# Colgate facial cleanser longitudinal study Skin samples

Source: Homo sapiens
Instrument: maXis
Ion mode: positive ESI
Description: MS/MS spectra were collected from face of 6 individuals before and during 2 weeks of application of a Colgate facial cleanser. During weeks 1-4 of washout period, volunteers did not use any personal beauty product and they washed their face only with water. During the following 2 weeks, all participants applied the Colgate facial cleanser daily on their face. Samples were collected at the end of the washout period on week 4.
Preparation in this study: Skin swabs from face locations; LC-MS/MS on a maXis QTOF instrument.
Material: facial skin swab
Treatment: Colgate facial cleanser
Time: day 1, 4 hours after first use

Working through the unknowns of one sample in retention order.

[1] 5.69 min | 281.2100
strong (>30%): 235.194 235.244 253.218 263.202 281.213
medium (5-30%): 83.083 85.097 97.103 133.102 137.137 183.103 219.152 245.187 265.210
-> The ion is C17H29O3+.

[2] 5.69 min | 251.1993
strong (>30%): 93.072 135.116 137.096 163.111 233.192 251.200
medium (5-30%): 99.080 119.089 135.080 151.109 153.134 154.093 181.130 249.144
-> The ion is C16H27O2+.

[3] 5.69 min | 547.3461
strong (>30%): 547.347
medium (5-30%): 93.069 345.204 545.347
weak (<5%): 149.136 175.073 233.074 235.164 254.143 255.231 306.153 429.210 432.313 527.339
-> The ion is C26H52NaO10+. This ion alone may not settle the call.

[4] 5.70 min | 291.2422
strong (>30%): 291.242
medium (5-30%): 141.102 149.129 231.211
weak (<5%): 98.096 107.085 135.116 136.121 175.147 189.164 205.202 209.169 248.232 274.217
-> Ion C18H31N2O+, likely [M+H]+ of C18H30N2O; structure open. Estimated probability 0.76.
Assigned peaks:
- 98.096 = C6H12N+
- 107.085 = C8H11+
- 135.116 = C10H15+
- 141.102 = C7H13N2O+
- 175.147 = C13H19+
- 189.164 = C14H21+
- 231.211 = C17H27+ loss of CH4N2O
- 274.217 = C18H28NO+ loss of NH3
- 291.242 = C18H31N2O+ (precursor)

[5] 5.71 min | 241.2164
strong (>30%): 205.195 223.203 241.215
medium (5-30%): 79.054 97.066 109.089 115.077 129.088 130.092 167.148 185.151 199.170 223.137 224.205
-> The ion is C15H29O2+. A better scan would help confirm this.

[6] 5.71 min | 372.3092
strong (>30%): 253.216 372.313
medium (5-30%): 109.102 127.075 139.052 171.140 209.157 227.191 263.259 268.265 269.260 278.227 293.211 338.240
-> Tentative composition C21H42NO4+.

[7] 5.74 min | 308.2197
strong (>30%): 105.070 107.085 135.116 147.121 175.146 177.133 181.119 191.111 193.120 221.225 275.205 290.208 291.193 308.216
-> Tentative composition C18H30NO3+.

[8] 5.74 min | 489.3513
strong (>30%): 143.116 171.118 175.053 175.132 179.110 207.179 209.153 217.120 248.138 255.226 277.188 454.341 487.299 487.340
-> By mass alone: 171.118 C13H15+. Formula: undetermined. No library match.

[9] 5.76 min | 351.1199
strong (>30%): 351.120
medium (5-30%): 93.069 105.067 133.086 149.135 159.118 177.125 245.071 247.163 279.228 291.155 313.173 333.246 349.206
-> Tentative composition C19H20NaO5+. This ion alone may not settle the call.

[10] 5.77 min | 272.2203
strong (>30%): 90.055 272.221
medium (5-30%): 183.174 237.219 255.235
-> Tentatively N-Dodecanoyl-N-methylglycine, CCCCCCCCCCCC(=O)N(C)CC(=O)O or a related isomer (C15H29NO3, [M+H]+). Class: Carboxylic acids and derivatives. A better scan would help confirm this. Estimated probability 0.52.
Assigned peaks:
- 90.055 = C3H8NO2+
- 183.174 = C12H23O+ loss of C3H7NO2
- 272.221 = C15H30NO3+ (precursor)
Possible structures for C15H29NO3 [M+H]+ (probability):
- N-Dodecanoyl-N-methylglycine, CCCCCCCCCCCC(=O)N(C)CC(=O)O (47%)
- none of these (53%)

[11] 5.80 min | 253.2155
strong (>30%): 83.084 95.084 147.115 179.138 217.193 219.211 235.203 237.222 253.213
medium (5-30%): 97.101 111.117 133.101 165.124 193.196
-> By mass alone: 111.117 C8H15+, 97.101 C7H13+. Formula: undetermined. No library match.

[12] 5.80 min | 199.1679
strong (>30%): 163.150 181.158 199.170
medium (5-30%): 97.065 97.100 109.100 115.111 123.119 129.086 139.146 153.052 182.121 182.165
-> Tentatively gamma-Dodecalactone, CCCCCCCCC1CCC(=O)O1 or a related isomer (C12H22O2, [M+H]+). Class: Lactones. Estimated probability 0.70.
Assigned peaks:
- 97.065 = C6H9O+
- 97.100 = C7H13+
- 109.100 = C8H13+ loss of C4H10O2
- 115.111 = C7H15O+ loss of C5H8O
- 181.158 = C12H21O+ loss of H2O
- 199.170 = C12H23O2+ (precursor)
Possible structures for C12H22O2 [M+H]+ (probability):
- 5-Dodecanolide, CCCCCCCC1CCCC(=O)O1 (30%)
- gamma-Dodecalactone, CCCCCCCCC1CCC(=O)O1 (9%)
- 7-Hexyloxepan-2-one, CCCCCCC1CCCCC(=O)O1 (9%)
- none of these (52%)

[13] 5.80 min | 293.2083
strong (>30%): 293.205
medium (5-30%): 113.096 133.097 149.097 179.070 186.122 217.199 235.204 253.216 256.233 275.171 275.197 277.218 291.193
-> Neutral losses: H2O to 275.197. Formula: undetermined. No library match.

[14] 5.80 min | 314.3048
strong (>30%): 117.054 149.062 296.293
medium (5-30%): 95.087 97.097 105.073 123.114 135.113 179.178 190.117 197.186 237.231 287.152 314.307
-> Ion C19H40NO2+, likely [M+H]+ of C19H39NO2; structure open.

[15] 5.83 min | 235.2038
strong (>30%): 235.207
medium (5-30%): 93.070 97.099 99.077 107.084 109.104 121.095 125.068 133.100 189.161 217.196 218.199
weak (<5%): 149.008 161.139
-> The ion is C16H27O+. A better scan would help confirm this.

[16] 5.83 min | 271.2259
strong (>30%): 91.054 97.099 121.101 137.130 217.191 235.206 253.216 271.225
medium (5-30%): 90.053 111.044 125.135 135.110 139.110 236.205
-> Ion C16H31O3+, likely [M+H]+ of C16H30O3; structure open.

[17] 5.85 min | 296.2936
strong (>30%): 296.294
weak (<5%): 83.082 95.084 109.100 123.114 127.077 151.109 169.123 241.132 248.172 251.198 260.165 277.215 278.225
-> Tentative composition C19H38NO+. A better scan would help confirm this.

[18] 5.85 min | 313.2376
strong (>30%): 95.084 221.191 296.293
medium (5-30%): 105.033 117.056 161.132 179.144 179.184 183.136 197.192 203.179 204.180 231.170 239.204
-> Tentative composition C18H33O4+. Much of the strong signal is not assigned to this ion.

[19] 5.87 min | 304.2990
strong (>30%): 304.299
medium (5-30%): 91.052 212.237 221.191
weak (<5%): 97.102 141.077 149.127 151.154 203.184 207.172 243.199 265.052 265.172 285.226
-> The ion is C21H38N+.

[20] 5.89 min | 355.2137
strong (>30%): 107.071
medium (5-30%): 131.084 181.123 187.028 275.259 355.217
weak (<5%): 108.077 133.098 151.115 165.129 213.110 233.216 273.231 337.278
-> [M+H]+ of C16H34O6S; probably 2-(2-dodecoxyethoxy)ethyl hydrogen sulfate, CCCCCCCCCCCCOCCOCCOS(=O)(=O)O or a near isomer. Class: Organic sulfuric acids and derivatives. Estimated probability 0.71.
Assigned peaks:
- 107.071 = C4H11O3+
- 181.123 = C11H17O2+
- 187.028 = C4H11O6S+
- 275.259 = C16H35O3+ loss of SO3
- 355.217 = C16H35O6S+ (precursor)
Possible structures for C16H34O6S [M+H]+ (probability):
- 2-(2-dodecoxyethoxy)ethyl hydrogen sulfate, CCCCCCCCCCCCOCCOCCOS(=O)(=O)O (71%)
- none of these (29%)

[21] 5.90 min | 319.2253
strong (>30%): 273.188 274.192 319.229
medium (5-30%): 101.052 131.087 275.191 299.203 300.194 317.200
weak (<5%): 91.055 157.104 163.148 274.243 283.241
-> The ion is C20H31O3+. A better scan would help confirm this. Much of the strong signal is not assigned to this ion.

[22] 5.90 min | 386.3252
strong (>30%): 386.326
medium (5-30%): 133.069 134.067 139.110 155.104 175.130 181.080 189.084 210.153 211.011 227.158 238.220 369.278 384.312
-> Tentative composition C22H44NO4+.

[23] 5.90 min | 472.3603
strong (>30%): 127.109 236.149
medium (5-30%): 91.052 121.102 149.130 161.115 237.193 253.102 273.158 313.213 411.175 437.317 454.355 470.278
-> Tentative composition C26H50NO6+. A better scan would help confirm this.

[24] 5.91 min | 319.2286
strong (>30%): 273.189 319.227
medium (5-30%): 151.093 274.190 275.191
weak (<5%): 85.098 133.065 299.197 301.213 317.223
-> The ion is C20H31O3+. A better scan would help confirm this.

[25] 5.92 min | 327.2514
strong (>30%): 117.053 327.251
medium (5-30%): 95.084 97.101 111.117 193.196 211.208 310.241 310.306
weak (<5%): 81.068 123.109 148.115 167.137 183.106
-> Tentative composition C19H35O4+. Estimated probability 0.63.
Assigned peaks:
- 97.101 = C7H13+
- 111.117 = C8H15+
- 117.053 = C5H9O3+
- 193.196 = C14H25+
- 327.251 = C19H35O4+ (precursor)

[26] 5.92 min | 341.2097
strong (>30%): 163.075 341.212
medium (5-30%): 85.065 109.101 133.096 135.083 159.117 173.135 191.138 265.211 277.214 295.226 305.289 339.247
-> Tentative composition C22H29O3+.

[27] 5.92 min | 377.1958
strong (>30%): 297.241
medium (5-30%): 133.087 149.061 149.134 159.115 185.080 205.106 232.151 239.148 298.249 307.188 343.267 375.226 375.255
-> Ion C16H34NaO6S+, likely [M+Na]+ of C16H34O6S; structure open. A better scan would help confirm this. Estimated probability 0.92.
Assigned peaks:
- 185.080 = C9H13O4+
- 239.148 = C10H23O6+
- 297.241 = C16H34NaO3+ loss of SO3
Possible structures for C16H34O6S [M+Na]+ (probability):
- 2-(2-dodecoxyethoxy)ethyl hydrogen sulfate, CCCCCCCCCCCCOCCOCCOS(=O)(=O)O (42%)
- none of these (58%)

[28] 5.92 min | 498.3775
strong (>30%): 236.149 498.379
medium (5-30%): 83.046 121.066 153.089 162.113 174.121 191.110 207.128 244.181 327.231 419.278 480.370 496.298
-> Tentative composition C28H52NO6+. Estimated probability 0.83.
Assigned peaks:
- 162.113 = C7H16NO3+
- 236.149 = C10H22NO5+
- 480.370 = C28H50NO5+ loss of H2O
- 498.379 = C28H52NO6+ (precursor)

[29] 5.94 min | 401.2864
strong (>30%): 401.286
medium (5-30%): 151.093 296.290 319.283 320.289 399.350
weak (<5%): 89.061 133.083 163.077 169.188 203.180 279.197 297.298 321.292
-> Tentative composition C20H42NaO6+. This ion alone may not settle the call.
